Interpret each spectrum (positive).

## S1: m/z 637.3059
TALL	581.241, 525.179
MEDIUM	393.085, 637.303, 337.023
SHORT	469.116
Neutral losses: C4H8 to 581.241. Formula candidates: C29H49O15+ (93% of fragment height); C27H50NaO15+ (100% of fragment height). Top candidate: [M+H]+ of C29H48O15. Under C29H49O15+: fragment formulas: 581.241 C25H41O15+, 525.179 C21H33O15+, 469.116 C17H25O15+, 393.085 C11H21O15+, 337.023 C7H13O15+. Observed at 1510 s.

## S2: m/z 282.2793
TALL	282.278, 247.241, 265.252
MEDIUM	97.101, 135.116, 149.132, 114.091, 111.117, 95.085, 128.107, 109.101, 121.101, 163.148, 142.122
A weak lead: FA 18:1 amide, C18H35NO, [M+H]+. Confidence 0.61. Observed at 1526 s.
Peaks:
- 95.085: C7H11+
- 97.101: C7H13+
- 109.101: C8H13+
- 111.117: C8H15+
- 114.091: C6H12NO+
- 121.101: C9H13+
- 128.107: C7H14NO+
- 135.116: C10H15+
- 142.122: C8H16NO+
- 149.132: C11H17+
- 247.241: C18H31+ (loss of H2O + NH3)
- 265.252: C18H33O+ (loss of NH3)
- 282.278: C18H36NO+ (precursor)

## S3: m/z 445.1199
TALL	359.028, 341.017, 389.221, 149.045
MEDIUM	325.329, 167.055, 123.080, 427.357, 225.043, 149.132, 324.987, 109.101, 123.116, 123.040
Reads as siloxane background ion. Confidence 0.95. Observed at 1563 s.

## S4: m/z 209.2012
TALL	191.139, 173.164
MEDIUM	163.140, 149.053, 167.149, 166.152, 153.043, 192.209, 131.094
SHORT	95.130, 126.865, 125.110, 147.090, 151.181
Tentative composition C13H25N2+. The call may need more than this one scan. Much of the strong signal is not assigned to this ion. Observed at 1586 s.

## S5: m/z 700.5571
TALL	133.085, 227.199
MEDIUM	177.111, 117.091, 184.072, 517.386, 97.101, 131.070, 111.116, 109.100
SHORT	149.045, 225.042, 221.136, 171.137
Small ions: 111.116 C8H15+, 109.100 C8H13+, 97.101 C7H13+. Observed at 1610 s.

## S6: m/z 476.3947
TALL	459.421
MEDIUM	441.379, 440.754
Tentative composition C26H54NO6+. A better scan would help confirm this. Much of the strong signal is not assigned to this ion. Observed at 1620 s.

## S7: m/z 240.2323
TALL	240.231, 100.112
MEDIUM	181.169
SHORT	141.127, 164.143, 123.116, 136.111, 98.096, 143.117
Tentative composition C15H30NO+. Confidence 0.64. Observed at 1645 s.
Peaks:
- 98.096: C6H12N+
- 100.112: C6H14N+
- 123.116: C9H15+
- 141.127: C9H17O+ (loss of C6H13N)
- 240.231: C15H30NO+ (precursor)

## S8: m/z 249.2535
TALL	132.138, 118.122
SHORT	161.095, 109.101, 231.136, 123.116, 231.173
Small ions: 132.138 C7H18NO+, 118.122 C6H16NO+. Observed at 1646 s.

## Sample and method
Organism: Homo sapiens
MS platform: LTQ Orbitrap Velos
This injection: treatment: mock infection (control); material: primary lung fibroblasts; time: 12 h; method: lipidomics LC-MS/MS, HSST3 column, positive mode
Dataset: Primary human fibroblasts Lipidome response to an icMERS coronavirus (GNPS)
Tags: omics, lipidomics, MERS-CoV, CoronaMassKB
